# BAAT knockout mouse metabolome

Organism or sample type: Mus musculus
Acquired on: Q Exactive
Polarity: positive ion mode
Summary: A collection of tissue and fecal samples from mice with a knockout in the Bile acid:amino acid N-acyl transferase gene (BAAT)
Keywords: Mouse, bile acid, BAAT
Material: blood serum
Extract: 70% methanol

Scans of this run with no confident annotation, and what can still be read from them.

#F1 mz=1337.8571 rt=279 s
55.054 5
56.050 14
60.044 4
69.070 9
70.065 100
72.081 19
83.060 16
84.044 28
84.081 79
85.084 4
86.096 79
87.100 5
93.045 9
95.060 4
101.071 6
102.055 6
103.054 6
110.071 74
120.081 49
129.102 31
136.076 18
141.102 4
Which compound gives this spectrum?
Fragments with one fitting formula: 129.102 C6H13N2O+, 120.081 C8H10N+, 110.071 C5H8N3+, 86.096 C5H12N+, 84.081 C5H10N+, 84.044 C4H6NO+, 72.081 C4H10N+, 70.065 C4H8N+. Possible markers: 120.081 (phenylalanine immonium), 110.071 (histidine immonium), 86.096 (leucine or isoleucine immonium).

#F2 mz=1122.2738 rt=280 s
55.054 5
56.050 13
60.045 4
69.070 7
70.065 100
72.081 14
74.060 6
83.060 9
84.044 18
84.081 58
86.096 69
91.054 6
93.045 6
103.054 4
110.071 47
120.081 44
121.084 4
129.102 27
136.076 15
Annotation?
Fragments with one fitting formula: 136.076 C8H10NO+, 129.102 C6H13N2O+, 120.081 C8H10N+, 110.071 C5H8N3+, 86.096 C5H12N+, 84.081 C5H10N+, 84.044 C4H6NO+, 70.065 C4H8N+. Possible markers: 136.076 (tyrosine immonium), 120.081 (phenylalanine immonium), 110.071 (histidine immonium).

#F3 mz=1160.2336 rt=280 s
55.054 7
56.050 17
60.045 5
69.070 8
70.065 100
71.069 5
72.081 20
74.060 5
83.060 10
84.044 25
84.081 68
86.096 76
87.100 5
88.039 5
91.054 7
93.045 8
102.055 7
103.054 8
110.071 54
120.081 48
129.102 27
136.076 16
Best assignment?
Fragments with one fitting formula: 129.102 C6H13N2O+, 120.081 C8H10N+, 110.071 C5H8N3+, 86.096 C5H12N+, 84.081 C5H10N+, 84.044 C4H6NO+, 72.081 C4H10N+, 70.065 C4H8N+. Possible markers: 120.081 (phenylalanine immonium), 110.071 (histidine immonium), 86.096 (leucine or isoleucine immonium).

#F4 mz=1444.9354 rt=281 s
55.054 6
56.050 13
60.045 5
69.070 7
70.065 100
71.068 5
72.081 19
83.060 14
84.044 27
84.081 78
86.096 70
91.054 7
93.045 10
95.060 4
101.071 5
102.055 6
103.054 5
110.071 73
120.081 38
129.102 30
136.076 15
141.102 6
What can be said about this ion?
Fragments with one fitting formula: 129.102 C6H13N2O+, 120.081 C8H10N+, 110.071 C5H8N3+, 86.096 C5H12N+, 84.081 C5H10N+, 84.044 C4H6NO+, 72.081 C4H10N+, 70.065 C4H8N+. Possible markers: 120.081 (phenylalanine immonium), 110.071 (histidine immonium), 86.096 (leucine or isoleucine immonium).

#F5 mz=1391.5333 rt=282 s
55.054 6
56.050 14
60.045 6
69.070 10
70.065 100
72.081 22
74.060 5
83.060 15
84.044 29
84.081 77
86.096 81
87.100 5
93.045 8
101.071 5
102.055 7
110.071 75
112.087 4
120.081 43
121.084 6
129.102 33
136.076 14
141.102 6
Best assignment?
Fragments with one fitting formula: 129.102 C6H13N2O+, 120.081 C8H10N+, 110.071 C5H8N3+, 86.096 C5H12N+, 84.081 C5H10N+, 84.044 C4H6NO+, 72.081 C4H10N+, 70.065 C4H8N+. Possible markers: 120.081 (phenylalanine immonium), 110.071 (histidine immonium), 86.096 (leucine or isoleucine immonium).

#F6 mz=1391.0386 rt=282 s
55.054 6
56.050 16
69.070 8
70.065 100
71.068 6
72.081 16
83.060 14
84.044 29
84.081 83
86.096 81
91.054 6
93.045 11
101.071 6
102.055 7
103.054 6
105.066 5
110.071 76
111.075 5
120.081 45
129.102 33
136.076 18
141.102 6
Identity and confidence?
Fragments with one fitting formula: 136.076 C8H10NO+, 129.102 C6H13N2O+, 120.081 C8H10N+, 110.071 C5H8N3+, 86.096 C5H12N+, 84.081 C5H10N+, 84.044 C4H6NO+, 70.065 C4H8N+. Possible markers: 136.076 (tyrosine immonium), 120.081 (phenylalanine immonium), 110.071 (histidine immonium).

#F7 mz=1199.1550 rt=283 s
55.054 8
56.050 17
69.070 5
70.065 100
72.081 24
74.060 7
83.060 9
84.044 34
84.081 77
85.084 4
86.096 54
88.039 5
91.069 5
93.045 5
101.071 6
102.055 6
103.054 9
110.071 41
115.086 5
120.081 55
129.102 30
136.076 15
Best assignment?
Fragments with one fitting formula: 129.102 C6H13N2O+, 120.081 C8H10N+, 110.071 C5H8N3+, 86.096 C5H12N+, 84.081 C5H10N+, 84.044 C4H6NO+, 72.081 C4H10N+, 70.065 C4H8N+. Possible markers: 120.081 (phenylalanine immonium), 110.071 (histidine immonium), 86.096 (leucine or isoleucine immonium).

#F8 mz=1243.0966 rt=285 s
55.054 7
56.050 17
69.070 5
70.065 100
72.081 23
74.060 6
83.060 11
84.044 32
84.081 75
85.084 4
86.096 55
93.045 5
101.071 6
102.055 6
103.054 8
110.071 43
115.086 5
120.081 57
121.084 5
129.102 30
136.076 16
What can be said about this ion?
Fragments with one fitting formula: 129.102 C6H13N2O+, 120.081 C8H10N+, 110.071 C5H8N3+, 86.096 C5H12N+, 84.081 C5H10N+, 84.044 C4H6NO+, 72.081 C4H10N+, 70.065 C4H8N+. Possible markers: 120.081 (phenylalanine immonium), 110.071 (histidine immonium), 86.096 (leucine or isoleucine immonium).

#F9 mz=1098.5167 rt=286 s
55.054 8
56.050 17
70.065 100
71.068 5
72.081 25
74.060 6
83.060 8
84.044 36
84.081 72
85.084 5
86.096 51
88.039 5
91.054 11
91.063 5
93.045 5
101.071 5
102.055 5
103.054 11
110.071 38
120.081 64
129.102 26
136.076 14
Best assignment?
Fragments with one fitting formula: 129.102 C6H13N2O+, 120.081 C8H10N+, 110.071 C5H8N3+, 86.096 C5H12N+, 84.081 C5H10N+, 84.044 C4H6NO+, 72.081 C4H10N+, 70.065 C4H8N+. Possible markers: 120.081 (phenylalanine immonium), 110.071 (histidine immonium), 86.096 (leucine or isoleucine immonium).

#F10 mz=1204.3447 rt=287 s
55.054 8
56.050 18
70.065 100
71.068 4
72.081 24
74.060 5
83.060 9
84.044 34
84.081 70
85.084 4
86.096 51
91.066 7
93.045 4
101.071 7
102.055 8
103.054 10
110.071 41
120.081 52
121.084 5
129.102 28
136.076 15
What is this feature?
Fragments with one fitting formula: 129.102 C6H13N2O+, 120.081 C8H10N+, 110.071 C5H8N3+, 86.096 C5H12N+, 84.081 C5H10N+, 84.044 C4H6NO+, 72.081 C4H10N+, 70.065 C4H8N+. Possible markers: 120.081 (phenylalanine immonium), 110.071 (histidine immonium), 86.096 (leucine or isoleucine immonium).

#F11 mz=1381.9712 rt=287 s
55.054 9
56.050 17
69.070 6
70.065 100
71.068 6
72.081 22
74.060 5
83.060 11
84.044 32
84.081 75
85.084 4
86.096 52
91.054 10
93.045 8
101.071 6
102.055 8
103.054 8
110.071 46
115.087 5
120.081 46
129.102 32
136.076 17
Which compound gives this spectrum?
Fragments with one fitting formula: 129.102 C6H13N2O+, 120.081 C8H10N+, 110.071 C5H8N3+, 86.096 C5H12N+, 84.081 C5H10N+, 84.044 C4H6NO+, 72.081 C4H10N+, 70.065 C4H8N+. Possible markers: 120.081 (phenylalanine immonium), 110.071 (histidine immonium), 86.096 (leucine or isoleucine immonium).

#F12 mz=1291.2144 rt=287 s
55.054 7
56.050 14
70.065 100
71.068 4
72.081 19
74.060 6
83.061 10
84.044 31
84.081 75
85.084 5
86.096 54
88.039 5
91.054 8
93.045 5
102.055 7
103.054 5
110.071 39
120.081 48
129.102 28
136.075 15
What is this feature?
Fragments with one fitting formula: 129.102 C6H13N2O+, 120.081 C8H10N+, 110.071 C5H8N3+, 86.096 C5H12N+, 84.081 C5H10N+, 84.044 C4H6NO+, 72.081 C4H10N+, 70.065 C4H8N+. Possible markers: 120.081 (phenylalanine immonium), 110.071 (histidine immonium), 86.096 (leucine or isoleucine immonium).

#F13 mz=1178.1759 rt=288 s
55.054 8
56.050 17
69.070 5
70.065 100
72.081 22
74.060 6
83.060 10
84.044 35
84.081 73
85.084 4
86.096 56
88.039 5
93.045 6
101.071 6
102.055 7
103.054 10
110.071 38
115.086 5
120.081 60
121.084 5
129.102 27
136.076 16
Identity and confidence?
Fragments with one fitting formula: 129.102 C6H13N2O+, 120.081 C8H10N+, 110.071 C5H8N3+, 86.096 C5H12N+, 84.081 C5H10N+, 84.044 C4H6NO+, 72.081 C4H10N+, 70.065 C4H8N+. Possible markers: 120.081 (phenylalanine immonium), 110.071 (histidine immonium), 86.096 (leucine or isoleucine immonium).

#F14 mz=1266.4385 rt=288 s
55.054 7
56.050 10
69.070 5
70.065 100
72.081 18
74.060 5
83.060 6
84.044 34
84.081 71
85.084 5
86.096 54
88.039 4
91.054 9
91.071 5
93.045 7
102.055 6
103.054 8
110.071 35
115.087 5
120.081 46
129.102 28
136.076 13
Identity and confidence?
Fragments with one fitting formula: 129.102 C6H13N2O+, 120.081 C8H10N+, 110.071 C5H8N3+, 86.096 C5H12N+, 84.081 C5H10N+, 84.044 C4H6NO+, 72.081 C4H10N+, 70.065 C4H8N+. Possible markers: 120.081 (phenylalanine immonium), 110.071 (histidine immonium), 86.096 (leucine or isoleucine immonium).

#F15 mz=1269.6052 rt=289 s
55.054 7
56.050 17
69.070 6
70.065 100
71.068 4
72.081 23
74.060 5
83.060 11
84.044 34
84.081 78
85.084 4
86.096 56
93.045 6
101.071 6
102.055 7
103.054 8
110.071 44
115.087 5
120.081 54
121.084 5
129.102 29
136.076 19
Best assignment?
Fragments with one fitting formula: 129.102 C6H13N2O+, 120.081 C8H10N+, 110.071 C5H8N3+, 86.096 C5H12N+, 84.081 C5H10N+, 84.044 C4H6NO+, 72.081 C4H10N+, 70.065 C4H8N+. Possible markers: 120.081 (phenylalanine immonium), 110.071 (histidine immonium), 86.096 (leucine or isoleucine immonium).

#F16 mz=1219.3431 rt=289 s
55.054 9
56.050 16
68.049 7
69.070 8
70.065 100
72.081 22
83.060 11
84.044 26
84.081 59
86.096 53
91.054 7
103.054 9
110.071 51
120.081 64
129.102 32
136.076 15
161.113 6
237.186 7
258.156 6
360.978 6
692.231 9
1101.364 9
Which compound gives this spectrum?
Fragments with one fitting formula: 129.102 C6H13N2O+, 120.081 C8H10N+, 110.071 C5H8N3+, 86.096 C5H12N+, 84.081 C5H10N+, 84.044 C4H6NO+, 72.081 C4H10N+, 70.065 C4H8N+. Possible markers: 120.081 (phenylalanine immonium), 110.071 (histidine immonium), 86.096 (leucine or isoleucine immonium).

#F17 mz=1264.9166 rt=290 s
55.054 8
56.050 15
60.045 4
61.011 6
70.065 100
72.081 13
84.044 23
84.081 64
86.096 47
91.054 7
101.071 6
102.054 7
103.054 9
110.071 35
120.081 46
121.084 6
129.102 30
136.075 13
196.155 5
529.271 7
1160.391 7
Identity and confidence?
Fragments with one fitting formula: 129.102 C6H13N2O+, 120.081 C8H10N+, 110.071 C5H8N3+, 86.096 C5H12N+, 84.081 C5H10N+, 84.044 C4H6NO+, 70.065 C4H8N+, 56.050 C3H6N+. Possible markers: 120.081 (phenylalanine immonium), 110.071 (histidine immonium), 86.096 (leucine or isoleucine immonium).

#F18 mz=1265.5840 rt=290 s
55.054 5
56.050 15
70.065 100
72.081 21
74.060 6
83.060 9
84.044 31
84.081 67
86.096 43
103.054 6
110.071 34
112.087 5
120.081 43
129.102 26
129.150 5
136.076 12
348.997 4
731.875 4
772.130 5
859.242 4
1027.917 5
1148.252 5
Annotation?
Tentative composition C58H86N10NaO20+. This ion alone may not settle the call. Confidence 0.56.

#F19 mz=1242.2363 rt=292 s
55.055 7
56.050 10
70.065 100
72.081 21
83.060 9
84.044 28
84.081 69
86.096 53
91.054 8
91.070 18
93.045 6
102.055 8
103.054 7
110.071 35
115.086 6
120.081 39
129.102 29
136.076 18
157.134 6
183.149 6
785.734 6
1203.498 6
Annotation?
Fragments with one fitting formula: 129.102 C6H13N2O+, 120.081 C8H10N+, 110.071 C5H8N3+, 86.096 C5H12N+, 84.081 C5H10N+, 84.044 C4H6NO+, 72.081 C4H10N+, 70.065 C4H8N+. Possible markers: 120.081 (phenylalanine immonium), 110.071 (histidine immonium), 86.096 (leucine or isoleucine immonium).

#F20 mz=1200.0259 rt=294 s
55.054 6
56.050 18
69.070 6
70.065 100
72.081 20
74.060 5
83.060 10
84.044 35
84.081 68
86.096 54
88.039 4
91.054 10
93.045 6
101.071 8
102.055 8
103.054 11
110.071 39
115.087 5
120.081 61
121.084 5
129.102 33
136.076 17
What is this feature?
Fragments with one fitting formula: 129.102 C6H13N2O+, 120.081 C8H10N+, 110.071 C5H8N3+, 86.096 C5H12N+, 84.081 C5H10N+, 84.044 C4H6NO+, 72.081 C4H10N+, 70.065 C4H8N+. Possible markers: 120.081 (phenylalanine immonium), 110.071 (histidine immonium), 86.096 (leucine or isoleucine immonium).

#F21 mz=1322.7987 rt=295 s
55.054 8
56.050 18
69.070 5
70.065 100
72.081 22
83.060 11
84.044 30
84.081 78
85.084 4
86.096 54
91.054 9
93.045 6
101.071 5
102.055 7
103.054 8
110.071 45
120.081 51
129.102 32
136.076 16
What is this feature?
Fragments with one fitting formula: 129.102 C6H13N2O+, 120.081 C8H10N+, 110.071 C5H8N3+, 86.096 C5H12N+, 84.081 C5H10N+, 84.044 C4H6NO+, 72.081 C4H10N+, 70.065 C4H8N+. Possible markers: 120.081 (phenylalanine immonium), 110.071 (histidine immonium), 86.096 (leucine or isoleucine immonium).

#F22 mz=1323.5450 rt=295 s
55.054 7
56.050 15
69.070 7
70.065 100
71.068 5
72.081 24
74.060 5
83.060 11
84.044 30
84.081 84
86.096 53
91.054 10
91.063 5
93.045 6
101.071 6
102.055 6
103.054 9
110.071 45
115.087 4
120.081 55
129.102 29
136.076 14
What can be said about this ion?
Fragments with one fitting formula: 129.102 C6H13N2O+, 120.081 C8H10N+, 110.071 C5H8N3+, 86.096 C5H12N+, 84.081 C5H10N+, 84.044 C4H6NO+, 72.081 C4H10N+, 70.065 C4H8N+. Possible markers: 120.081 (phenylalanine immonium), 110.071 (histidine immonium), 86.096 (leucine or isoleucine immonium).
